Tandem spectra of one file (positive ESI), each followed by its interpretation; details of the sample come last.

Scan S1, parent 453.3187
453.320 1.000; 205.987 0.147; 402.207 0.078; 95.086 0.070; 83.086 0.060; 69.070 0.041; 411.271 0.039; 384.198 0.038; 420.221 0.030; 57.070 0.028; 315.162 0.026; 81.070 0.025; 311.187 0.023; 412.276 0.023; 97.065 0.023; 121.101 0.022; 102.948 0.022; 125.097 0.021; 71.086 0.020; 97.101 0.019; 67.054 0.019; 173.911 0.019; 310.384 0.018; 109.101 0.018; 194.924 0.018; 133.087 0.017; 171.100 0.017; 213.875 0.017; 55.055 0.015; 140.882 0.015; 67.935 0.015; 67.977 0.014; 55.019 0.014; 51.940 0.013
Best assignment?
Losses from the precursor: C3H6 to 411.271. Fragments with one fitting formula: 95.086 C7H11+, 83.086 C6H11+, 69.070 C5H9+. Formula: undetermined. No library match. Observed at 482 s.

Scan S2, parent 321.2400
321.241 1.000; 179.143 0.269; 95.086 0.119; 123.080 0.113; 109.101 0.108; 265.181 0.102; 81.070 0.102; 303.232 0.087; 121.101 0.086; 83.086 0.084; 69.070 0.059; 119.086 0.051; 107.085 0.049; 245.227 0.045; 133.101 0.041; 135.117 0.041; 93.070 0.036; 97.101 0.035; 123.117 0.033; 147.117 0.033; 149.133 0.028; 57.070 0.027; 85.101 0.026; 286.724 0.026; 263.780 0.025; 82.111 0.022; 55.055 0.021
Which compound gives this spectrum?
C18H34NaO3+; most likely C18H34O3 as [M+Na]+. No structure assigned. Likely class: Fatty Acyls. This ion alone may not settle the call. Confidence 0.78. Observed at 441 s.

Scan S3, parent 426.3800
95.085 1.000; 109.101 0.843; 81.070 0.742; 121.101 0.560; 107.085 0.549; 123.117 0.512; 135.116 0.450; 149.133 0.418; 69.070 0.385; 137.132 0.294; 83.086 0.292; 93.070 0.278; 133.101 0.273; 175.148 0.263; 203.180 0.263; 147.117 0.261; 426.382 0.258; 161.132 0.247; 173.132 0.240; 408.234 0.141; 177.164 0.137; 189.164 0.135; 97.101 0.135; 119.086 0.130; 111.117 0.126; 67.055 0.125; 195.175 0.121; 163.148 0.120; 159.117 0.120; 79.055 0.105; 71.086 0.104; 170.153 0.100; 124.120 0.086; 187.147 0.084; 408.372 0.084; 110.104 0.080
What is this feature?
Fragments with one fitting formula: 109.101 C8H13+, 95.085 C7H11+, 81.070 C6H9+. Formula: undetermined. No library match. Observed at 548 s.

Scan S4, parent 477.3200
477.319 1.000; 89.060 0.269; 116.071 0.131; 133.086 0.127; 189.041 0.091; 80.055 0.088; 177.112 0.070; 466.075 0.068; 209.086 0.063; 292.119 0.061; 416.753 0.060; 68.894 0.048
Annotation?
Fragments with one fitting formula: 133.086 C6H13O3+, 116.071 C5H10NO2+, 89.060 C4H9O2+. Possible markers: 133.086 (polyethylene glycol unit), 89.060 (polyethylene glycol unit). Formula: undetermined. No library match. Observed at 492 s.

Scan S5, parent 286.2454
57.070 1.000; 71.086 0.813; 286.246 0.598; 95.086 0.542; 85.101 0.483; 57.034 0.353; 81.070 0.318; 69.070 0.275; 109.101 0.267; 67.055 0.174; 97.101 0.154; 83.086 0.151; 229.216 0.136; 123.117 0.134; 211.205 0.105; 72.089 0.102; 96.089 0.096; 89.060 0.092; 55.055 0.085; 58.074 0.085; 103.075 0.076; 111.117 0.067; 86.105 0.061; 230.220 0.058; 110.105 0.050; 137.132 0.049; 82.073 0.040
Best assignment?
Fragments with one fitting formula: 85.101 C6H13+, 71.086 C5H11+, 57.070 C4H9+. Formula: undetermined. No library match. Observed at 528 s.

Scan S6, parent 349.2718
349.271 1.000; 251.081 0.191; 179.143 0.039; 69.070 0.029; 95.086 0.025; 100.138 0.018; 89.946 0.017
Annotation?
Fragments with one fitting formula: 95.086 C7H11+, 69.070 C5H9+. Formula: undetermined. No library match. Observed at 505 s.

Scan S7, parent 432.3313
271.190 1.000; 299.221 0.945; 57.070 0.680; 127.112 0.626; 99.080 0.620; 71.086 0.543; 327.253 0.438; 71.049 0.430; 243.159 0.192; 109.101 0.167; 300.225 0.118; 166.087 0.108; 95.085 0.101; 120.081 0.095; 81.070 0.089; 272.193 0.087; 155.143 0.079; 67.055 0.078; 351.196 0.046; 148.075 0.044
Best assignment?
Assigned ions: 299.221 C17H31O4+, 271.190 C15H27O4+, 127.112 C8H15O+, 99.080 C6H11O+, 71.086 C5H11+, 57.070 C4H9+. Ion formula probably C23H46NO6+. Observed at 544 s.

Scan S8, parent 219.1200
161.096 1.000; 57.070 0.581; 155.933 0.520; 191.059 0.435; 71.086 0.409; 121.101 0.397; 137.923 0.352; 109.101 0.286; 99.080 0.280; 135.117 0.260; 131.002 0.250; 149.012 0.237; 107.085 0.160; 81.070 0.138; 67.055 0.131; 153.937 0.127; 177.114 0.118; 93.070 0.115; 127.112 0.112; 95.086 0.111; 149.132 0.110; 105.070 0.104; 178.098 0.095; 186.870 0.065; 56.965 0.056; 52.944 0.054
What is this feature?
Fragments with one fitting formula: 121.101 C9H13+, 109.101 C8H13+, 57.070 C4H9+. Formula: undetermined. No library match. Observed at 456 s.

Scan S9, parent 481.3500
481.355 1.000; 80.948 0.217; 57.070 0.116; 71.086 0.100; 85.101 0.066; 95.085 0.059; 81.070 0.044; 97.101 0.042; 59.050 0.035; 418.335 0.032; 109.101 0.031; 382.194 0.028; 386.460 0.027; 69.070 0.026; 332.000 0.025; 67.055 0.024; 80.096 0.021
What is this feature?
Fragments with one fitting formula: 85.101 C6H13+, 71.086 C5H11+, 57.070 C4H9+. Formula: undetermined. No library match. Observed at 543 s.

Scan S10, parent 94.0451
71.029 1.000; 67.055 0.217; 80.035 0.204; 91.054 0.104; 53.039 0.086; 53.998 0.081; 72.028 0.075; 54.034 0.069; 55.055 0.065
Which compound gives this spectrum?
Formula: undetermined. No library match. Observed at 448 s.

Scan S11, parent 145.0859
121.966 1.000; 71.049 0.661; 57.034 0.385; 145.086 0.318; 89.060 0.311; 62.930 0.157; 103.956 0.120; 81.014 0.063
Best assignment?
Composition C7H13O3+; not identified further. Confidence 1.00. Observed at 488 s.
Chance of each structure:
- 1-butyrylglycerol, CCCC(=O)OCC(O)CO as [M+H-H2O]+ 21%
- 3-oxopropyl butanoate, CCCC(=O)OCCC=O as [M+H]+ 3%
- none of these 76%

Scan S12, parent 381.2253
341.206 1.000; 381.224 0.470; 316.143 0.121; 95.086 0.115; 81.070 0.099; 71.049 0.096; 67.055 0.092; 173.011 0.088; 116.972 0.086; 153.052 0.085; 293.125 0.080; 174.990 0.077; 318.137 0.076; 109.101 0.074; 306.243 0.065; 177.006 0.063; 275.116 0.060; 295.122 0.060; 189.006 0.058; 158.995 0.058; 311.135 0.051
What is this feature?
Fragments with one fitting formula: 95.086 C7H11+, 81.070 C6H9+, 71.049 C4H7O+. Formula: undetermined. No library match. Observed at 451 s.

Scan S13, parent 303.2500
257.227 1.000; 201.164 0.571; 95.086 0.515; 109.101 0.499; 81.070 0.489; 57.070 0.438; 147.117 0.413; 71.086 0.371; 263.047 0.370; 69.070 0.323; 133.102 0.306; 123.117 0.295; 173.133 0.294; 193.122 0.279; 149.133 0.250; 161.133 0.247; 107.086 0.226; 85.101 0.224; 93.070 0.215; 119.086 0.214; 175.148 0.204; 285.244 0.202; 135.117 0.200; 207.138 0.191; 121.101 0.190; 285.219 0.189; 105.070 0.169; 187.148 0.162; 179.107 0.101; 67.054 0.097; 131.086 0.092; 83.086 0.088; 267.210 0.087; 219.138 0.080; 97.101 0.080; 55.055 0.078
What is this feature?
Fragments with one fitting formula: 95.086 C7H11+, 81.070 C6H9+, 57.070 C4H9+. Formula: undetermined. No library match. Observed at 495 s.

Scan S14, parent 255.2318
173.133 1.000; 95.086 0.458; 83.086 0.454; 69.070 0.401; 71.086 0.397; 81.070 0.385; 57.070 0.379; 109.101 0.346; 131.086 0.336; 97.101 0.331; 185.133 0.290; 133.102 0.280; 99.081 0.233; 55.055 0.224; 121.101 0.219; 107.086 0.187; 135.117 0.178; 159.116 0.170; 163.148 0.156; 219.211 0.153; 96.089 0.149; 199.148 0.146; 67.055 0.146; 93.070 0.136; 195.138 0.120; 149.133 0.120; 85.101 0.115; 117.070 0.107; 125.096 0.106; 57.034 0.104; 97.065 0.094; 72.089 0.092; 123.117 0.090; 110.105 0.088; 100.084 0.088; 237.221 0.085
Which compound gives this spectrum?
Losses from the precursor: 2 H2O to 219.211. Composition C16H31O2+; not identified further. Confidence 1.00. Observed at 469 s.

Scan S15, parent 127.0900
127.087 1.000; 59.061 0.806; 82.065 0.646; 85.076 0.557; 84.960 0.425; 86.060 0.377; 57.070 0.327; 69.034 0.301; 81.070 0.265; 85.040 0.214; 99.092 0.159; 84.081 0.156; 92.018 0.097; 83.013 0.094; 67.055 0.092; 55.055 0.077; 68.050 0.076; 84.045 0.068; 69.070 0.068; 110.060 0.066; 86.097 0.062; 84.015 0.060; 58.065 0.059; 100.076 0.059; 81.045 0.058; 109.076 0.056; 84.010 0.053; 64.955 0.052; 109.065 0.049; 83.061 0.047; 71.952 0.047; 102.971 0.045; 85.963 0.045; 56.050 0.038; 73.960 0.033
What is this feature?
Formula: undetermined. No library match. Observed at 443 s.

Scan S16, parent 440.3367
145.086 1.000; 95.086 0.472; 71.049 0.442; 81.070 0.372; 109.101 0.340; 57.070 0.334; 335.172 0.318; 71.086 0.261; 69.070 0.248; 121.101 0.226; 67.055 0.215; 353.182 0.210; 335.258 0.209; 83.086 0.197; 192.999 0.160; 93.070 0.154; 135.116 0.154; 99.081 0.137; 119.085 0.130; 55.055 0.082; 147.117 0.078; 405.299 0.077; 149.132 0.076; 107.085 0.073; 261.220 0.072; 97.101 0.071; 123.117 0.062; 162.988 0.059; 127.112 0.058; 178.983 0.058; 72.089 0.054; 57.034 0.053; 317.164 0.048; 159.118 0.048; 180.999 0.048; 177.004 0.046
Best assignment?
Ion formula probably C25H46NO5+. Confidence 0.79. Observed at 523 s.

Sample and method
Source given for the study: food fermentation metagenome
Instrument: Q Exactive
Preparation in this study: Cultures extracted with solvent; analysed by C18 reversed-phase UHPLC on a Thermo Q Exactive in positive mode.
Method: C18 RP-UHPLC positive, Q Exactive
Data set: cheese cultures - Jan 2018
